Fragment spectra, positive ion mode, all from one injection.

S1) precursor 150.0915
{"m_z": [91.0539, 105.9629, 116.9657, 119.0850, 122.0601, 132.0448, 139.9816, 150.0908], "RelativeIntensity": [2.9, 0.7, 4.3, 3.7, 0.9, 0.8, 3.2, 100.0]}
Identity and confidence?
Composition C9H12NO+; not identified further. Observed at 1.5 min.

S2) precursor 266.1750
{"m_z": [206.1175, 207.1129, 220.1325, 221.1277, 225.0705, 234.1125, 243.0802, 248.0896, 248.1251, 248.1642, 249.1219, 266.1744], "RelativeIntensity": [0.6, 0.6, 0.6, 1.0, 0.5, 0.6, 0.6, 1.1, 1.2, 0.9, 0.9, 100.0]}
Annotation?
Tentative composition C15H24NO3+. Observed at 1.6 min.

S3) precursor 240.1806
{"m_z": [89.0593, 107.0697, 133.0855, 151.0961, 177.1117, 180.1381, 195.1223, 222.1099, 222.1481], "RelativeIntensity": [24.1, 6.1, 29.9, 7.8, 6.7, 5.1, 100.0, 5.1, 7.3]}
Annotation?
[M+NH4]+ of C10H22O5, probably 3,6,9,12-Tetraoxatetradecan-1-ol, CCOCCOCCOCCOCCO. Likely class: Organooxygen compounds. Confidence 0.72. Observed at 1.6 min.
Peak assignments: 195.1223 C8H19O5+ (C2H7N lost); 177.1117 C8H17O4+ (C2H9NO lost); 151.0961 C6H15O4+ (*OCCOCCOCCO); 107.0697 C4H11O3+ (*OCCOCCO); 89.0593 C4H9O2+
Chance of each structure for C10H22O5 [M+NH4]+: 0.72 3,6,9,12-Tetraoxatetradecan-1-ol, CCOCCOCCOCCOCCO; 0.28 something else

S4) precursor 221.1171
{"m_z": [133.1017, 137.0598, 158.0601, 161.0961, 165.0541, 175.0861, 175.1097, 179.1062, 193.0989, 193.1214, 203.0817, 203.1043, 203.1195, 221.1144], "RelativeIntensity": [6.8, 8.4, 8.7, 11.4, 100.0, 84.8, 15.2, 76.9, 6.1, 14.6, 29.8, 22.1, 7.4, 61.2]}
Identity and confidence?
Tentative composition C13H17O3+. Confidence 0.70. Observed at 1.5 min.
Peak assignments: 221.1144 C13H17O3+ (precursor); 193.1214 C12H17O2+ (CO lost); 179.1062 C11H15O2+ (C2H2O lost); 165.0541 C9H9O3+ (C4H8 lost); 161.0961 C11H13O+ (C2H4O2 lost); 137.0598 C8H9O2+ (C5H8O lost)

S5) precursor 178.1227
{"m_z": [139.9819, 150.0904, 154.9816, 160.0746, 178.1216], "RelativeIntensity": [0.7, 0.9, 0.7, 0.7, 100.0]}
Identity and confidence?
Tentative composition C11H16NO+. Observed at 1.7 min.

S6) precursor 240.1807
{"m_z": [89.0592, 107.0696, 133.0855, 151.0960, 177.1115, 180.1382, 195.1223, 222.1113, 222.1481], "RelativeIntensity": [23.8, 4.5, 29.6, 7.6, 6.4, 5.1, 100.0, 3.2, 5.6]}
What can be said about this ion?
[M+NH4]+ of C10H22O5, probably 3,6,9,12-Tetraoxatetradecan-1-ol, CCOCCOCCOCCOCCO. Confidence 0.72. Observed at 1.6 min.
Peak assignments: 195.1223 C8H19O5+ (C2H7N lost); 177.1115 C8H17O4+ (C2H9NO lost); 151.0960 C6H15O4+ (*OCCOCCOCCO); 107.0696 C4H11O3+ (*OCCOCCO); 89.0592 C4H9O2+
Chance of each structure for C10H22O5 [M+NH4]+: 0.72 3,6,9,12-Tetraoxatetradecan-1-ol, CCOCCOCCOCCOCCO; 0.28 something else

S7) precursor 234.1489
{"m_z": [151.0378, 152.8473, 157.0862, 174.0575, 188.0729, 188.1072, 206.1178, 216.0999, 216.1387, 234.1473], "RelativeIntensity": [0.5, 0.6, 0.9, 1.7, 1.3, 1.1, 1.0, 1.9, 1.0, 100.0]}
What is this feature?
Tentative composition C14H20NO2+. Observed at 1.7 min.

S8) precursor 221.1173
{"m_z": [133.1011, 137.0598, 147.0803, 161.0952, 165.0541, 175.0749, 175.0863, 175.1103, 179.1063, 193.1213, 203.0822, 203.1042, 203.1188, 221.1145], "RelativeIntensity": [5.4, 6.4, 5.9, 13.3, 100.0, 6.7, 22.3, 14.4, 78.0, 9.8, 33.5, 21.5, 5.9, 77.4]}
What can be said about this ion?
Ion C13H17O3+, likely [M+H]+ of C13H16O3; structure open. Confidence 0.77. Observed at 1.5 min.
Peak assignments: 221.1145 C13H17O3+ (precursor); 193.1213 C12H17O2+ (CO lost); 179.1063 C11H15O2+ (C2H2O lost); 175.1103 C12H15O+ (CH2O2 lost); 175.0749 C11H11O2+ (C2H6O lost); 165.0541 C9H9O3+ (C4H8 lost); 161.0952 C11H13O+ (C2H4O2 lost); 147.0803 C10H11O+ (C3H6O2 lost); 137.0598 C8H9O2+ (C5H8O lost); 133.1011 C10H13+ (C3H4O3 lost)

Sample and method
Source given for the study: environmental samples
Mass spectrometer: LTQ Orbitrap Elite
Study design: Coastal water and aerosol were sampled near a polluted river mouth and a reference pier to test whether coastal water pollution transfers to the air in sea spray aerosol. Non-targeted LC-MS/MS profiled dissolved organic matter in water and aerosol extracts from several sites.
Setting: surf zone
Method: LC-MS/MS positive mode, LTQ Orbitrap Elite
Latitude and longitude as deposited: 32.87 N, 117.26 W
Extract: PPL solid-phase extraction
Material: seawater or river water
Study: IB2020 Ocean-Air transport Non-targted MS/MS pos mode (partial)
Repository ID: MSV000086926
